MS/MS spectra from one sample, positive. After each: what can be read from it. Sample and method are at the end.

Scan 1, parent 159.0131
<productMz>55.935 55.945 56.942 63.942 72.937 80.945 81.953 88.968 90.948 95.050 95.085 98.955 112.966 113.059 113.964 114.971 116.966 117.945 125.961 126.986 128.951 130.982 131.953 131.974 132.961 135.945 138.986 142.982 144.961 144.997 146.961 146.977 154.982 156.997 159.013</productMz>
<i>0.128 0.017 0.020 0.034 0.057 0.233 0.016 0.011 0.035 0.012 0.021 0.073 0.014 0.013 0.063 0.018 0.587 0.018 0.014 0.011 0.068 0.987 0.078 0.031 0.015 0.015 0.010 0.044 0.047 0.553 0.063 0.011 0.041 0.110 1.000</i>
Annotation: Reads as inorganic or metal-containing ion. Estimated probability 0.80. It comes off at 2.2 min.

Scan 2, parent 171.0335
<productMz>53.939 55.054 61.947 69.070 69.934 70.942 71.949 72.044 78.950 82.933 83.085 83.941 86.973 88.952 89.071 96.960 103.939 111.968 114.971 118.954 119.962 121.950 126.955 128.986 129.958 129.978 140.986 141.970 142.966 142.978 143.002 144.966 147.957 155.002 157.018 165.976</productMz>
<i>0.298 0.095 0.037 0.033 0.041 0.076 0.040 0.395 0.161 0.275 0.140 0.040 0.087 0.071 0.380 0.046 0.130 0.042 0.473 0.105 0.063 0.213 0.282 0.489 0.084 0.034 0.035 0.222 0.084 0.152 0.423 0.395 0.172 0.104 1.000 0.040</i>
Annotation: Reads as inorganic or metal-containing ion. Estimated probability 0.80. It comes off at 2.2 min.

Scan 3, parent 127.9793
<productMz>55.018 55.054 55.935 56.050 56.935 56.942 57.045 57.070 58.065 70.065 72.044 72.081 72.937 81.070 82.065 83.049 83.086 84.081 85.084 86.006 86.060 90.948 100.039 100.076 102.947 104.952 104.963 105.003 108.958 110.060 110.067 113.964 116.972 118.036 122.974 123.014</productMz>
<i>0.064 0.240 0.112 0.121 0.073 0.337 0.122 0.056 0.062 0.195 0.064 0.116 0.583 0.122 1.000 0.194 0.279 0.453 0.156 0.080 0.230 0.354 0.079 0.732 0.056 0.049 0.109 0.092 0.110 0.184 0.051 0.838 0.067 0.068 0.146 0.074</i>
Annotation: Reads as inorganic or metal-containing ion. A better scan would help confirm this. Estimated probability 0.78. It comes off at 2.2 min.

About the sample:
Acquired on: Q Exactive
This injection: run type: blank
Title: BAAT knockout mouse metabolome
Tags: Mouse, bile acid, BAAT
Accession: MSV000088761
